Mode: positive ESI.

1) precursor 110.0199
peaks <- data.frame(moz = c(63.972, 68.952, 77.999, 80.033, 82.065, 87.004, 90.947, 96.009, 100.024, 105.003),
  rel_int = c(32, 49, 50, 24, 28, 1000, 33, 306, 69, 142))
Likely magnesium adduct ion: MgC2H4N3O+. (p = 0.92). Retention time: 11.1 min.

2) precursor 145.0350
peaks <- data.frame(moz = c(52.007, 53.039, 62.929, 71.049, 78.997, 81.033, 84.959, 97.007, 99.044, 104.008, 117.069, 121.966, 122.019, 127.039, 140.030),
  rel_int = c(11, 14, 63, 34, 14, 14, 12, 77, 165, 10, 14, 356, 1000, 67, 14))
Small ions: 99.044 C5H7O2+. Retention time: 11.2 min.

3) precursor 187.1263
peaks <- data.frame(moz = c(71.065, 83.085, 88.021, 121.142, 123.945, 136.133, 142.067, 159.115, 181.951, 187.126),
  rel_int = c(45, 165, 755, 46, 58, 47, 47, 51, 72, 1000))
[M+H]+ of C9H18N2S, probably 3-cyclohexyl-1,1-dimethylthiourea, CN(C)C(=S)NC1CCCCC1. (p = 0.73). Retention time: 11.2 min.
Peaks:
  83.085 = C6H11+ from *C1CCCCC1
  88.021 = C3H6NS+ (loss of C6H13N)
  142.067 = C7H12NS+ (loss of C2H7N)
  187.126 = C9H19N2S+ (precursor)
Structure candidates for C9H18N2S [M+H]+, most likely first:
  73% 3-cyclohexyl-1,1-dimethylthiourea, CN(C)C(=S)NC1CCCCC1
  27% something else

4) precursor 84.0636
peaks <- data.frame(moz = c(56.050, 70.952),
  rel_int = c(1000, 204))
Ion C4H7N2+, likely [M+H]+ of C4H6N2; structure open. What was isolated is the M+1 isotope of that ion. (p = 0.91). Retention time: 11.2 min.

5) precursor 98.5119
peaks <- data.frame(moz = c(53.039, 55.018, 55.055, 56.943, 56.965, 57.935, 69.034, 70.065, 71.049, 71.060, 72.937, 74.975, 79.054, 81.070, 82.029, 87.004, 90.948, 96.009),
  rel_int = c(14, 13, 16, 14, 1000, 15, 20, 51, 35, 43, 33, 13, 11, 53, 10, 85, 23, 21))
No annotation. Retention time: 11.2 min.

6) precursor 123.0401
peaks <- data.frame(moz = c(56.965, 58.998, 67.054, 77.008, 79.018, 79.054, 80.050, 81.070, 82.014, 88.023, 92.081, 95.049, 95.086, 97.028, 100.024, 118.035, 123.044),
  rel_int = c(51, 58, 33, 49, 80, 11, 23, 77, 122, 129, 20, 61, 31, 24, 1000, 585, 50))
Likely magnesium adduct ion: MgC4H7N2O+. (p = 0.92). Retention time: 11.2 min.

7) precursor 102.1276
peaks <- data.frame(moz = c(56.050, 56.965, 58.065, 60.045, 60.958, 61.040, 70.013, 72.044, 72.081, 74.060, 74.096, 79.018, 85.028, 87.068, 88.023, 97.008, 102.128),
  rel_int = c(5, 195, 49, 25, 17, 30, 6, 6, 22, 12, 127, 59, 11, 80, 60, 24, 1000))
Ion formula probably C6H16N+. Retention time: 11.2 min.

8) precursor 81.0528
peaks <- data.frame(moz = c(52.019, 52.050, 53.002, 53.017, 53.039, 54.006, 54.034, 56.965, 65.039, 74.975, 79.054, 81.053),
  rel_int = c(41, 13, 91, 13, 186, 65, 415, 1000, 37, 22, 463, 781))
No annotation. Retention time: 11.2 min.

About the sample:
Species: Homo sapiens
Preparation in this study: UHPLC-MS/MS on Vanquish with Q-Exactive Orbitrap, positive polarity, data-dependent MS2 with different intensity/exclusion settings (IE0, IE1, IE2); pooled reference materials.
Material: serum (reference material SRM 971)
Method: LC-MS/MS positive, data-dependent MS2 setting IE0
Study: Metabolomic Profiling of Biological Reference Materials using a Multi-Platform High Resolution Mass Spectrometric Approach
